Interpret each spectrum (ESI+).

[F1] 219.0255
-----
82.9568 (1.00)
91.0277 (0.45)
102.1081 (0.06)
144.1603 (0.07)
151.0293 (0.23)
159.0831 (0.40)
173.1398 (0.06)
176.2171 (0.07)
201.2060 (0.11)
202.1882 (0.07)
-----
Likely inorganic or metal-containing ion. This scan alone may not settle the call. Retention 2.0 min.

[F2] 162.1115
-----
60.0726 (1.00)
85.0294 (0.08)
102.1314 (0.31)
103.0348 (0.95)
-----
Tentative composition C7H16NO3+. Much of the strong signal is not assigned to this ion. Retention 2.0 min.

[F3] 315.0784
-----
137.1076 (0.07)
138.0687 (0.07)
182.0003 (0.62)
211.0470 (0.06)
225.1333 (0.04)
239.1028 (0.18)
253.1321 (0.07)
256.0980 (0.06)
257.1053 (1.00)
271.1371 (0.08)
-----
Tentative composition C10H16N2NaO8+. This scan alone may not settle the call. Much of the strong signal is not assigned to this ion. Retention 2.0 min.

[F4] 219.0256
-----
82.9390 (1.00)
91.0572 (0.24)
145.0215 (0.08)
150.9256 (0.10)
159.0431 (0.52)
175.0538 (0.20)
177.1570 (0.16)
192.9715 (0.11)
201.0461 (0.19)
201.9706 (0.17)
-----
Likely inorganic or metal-containing ion. This scan alone may not settle the call. Retention 2.0 min.

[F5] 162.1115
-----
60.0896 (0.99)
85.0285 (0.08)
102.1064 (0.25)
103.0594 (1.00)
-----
Tentative composition C7H16NO3+. This scan alone may not settle the call. Much of the strong signal is not assigned to this ion. Retention 2.1 min.

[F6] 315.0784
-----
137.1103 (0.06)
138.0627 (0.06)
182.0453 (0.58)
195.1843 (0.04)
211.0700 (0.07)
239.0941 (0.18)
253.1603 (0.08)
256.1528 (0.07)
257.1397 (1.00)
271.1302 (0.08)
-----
Tentative composition C10H16N2NaO8+. This scan alone may not settle the call. Much of the strong signal is not assigned to this ion. Retention 2.1 min.

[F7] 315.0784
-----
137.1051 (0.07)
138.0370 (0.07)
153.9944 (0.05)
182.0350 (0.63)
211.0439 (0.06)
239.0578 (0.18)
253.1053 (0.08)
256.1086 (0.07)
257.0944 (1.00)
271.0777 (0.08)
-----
Tentative composition C10H16N2NaO8+. This scan alone may not settle the call. Much of the strong signal is not assigned to this ion. Retention 2.1 min.

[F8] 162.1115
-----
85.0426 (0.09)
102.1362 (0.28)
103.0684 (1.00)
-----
Tentative composition C7H16NO3+. Much of the strong signal is not assigned to this ion. Retention 2.1 min.

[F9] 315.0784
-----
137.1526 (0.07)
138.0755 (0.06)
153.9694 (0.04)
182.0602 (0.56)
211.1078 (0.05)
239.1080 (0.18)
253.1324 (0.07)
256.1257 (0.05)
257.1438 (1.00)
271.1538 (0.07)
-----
Tentative composition C10H16N2NaO8+. This scan alone may not settle the call. Much of the strong signal is not assigned to this ion. Retention 2.1 min.

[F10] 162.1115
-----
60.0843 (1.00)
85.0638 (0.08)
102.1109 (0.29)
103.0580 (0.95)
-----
Tentative composition C7H16NO3+. This scan alone may not settle the call. Much of the strong signal is not assigned to this ion. Retention 2.1 min.

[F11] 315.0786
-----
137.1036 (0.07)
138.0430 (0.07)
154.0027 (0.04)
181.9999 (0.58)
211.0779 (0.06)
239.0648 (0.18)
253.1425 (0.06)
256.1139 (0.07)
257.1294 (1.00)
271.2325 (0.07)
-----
Tentative composition C10H16N2NaO8+. This scan alone may not settle the call. Much of the strong signal is not assigned to this ion. Retention 2.1 min.

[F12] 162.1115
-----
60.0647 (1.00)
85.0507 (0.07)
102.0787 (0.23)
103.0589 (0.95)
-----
Tentative composition C7H16NO3+. This scan alone may not settle the call. Much of the strong signal is not assigned to this ion. Retention 2.1 min.

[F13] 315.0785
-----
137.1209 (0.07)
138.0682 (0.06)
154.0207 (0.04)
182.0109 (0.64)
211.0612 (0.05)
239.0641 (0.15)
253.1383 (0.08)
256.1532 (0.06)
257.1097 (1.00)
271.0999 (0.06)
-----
Tentative composition C10H16N2NaO8+. This scan alone may not settle the call. Much of the strong signal is not assigned to this ion. Retention 2.1 min.

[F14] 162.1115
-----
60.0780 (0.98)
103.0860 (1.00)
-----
Tentative composition C7H16NO3+. This scan alone may not settle the call. Much of the strong signal is not assigned to this ion. Retention 2.1 min.

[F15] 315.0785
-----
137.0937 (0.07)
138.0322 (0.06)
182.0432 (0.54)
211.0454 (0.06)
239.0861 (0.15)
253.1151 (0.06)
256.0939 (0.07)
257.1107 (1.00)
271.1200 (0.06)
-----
Tentative composition C10H16N2NaO8+. This scan alone may not settle the call. Much of the strong signal is not assigned to this ion. Retention 2.1 min.

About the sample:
Organism or sample type: Homo sapiens
Acquired on: LTQ Orbitrap Velos (Thermo Scientific)
Sample: material: maternal plasma
Title: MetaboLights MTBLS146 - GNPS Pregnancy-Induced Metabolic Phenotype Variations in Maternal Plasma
Keywords: Homo sapiens
